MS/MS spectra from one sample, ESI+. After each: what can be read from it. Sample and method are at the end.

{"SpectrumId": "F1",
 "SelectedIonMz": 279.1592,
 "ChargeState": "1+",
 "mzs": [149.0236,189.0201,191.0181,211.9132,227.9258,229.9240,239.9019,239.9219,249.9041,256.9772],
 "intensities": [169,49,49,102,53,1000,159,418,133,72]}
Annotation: Ion formula probably C16H23O4+. Some main peaks are unassigned, so the spectrum may be mixed. RT = 18 s

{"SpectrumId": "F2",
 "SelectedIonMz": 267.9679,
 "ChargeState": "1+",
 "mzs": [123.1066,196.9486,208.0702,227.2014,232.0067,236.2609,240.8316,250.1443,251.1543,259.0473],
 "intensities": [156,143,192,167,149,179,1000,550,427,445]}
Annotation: Likely inorganic or metal-containing ion. A better scan would help confirm this. RT = 20 s

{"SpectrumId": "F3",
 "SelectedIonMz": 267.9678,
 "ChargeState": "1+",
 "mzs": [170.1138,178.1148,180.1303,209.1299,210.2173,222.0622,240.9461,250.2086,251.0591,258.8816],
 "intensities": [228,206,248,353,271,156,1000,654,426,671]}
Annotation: Likely inorganic or metal-containing ion. A better scan would help confirm this. RT = 29 s

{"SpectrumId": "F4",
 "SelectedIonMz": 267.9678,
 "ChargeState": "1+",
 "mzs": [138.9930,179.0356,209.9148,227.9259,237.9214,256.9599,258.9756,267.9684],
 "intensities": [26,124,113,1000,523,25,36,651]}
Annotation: Likely inorganic or metal-containing ion. RT = 28 s

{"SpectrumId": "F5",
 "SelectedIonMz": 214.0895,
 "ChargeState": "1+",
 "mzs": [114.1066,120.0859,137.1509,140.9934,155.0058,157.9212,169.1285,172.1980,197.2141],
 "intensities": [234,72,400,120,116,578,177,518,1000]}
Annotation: Ion formula probably C10H16NO2S+. A better scan would help confirm this. Some main peaks are unassigned, so the spectrum may be mixed. RT = 18 s

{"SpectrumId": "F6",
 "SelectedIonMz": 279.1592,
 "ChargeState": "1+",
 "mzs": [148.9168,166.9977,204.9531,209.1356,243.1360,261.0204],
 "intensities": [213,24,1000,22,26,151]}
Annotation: The ion is C16H23O4+. A better scan would help confirm this. Some main peaks are unassigned, so the spectrum may be mixed. RT = 19 s

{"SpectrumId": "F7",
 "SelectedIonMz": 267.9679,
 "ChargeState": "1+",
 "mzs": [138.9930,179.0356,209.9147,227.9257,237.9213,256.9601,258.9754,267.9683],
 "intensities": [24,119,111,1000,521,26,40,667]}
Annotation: Likely inorganic or metal-containing ion. RT = 19 s

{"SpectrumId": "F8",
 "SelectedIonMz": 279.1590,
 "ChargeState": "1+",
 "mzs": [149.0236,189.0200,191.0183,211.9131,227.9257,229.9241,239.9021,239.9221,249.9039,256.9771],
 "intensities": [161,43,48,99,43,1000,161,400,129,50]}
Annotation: Ion formula probably C16H23O4+. Some main peaks are unassigned, so the spectrum may be mixed. RT = 27 s

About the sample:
Organism: Homo sapiens
MS platform: LTQ Velos ETD
Study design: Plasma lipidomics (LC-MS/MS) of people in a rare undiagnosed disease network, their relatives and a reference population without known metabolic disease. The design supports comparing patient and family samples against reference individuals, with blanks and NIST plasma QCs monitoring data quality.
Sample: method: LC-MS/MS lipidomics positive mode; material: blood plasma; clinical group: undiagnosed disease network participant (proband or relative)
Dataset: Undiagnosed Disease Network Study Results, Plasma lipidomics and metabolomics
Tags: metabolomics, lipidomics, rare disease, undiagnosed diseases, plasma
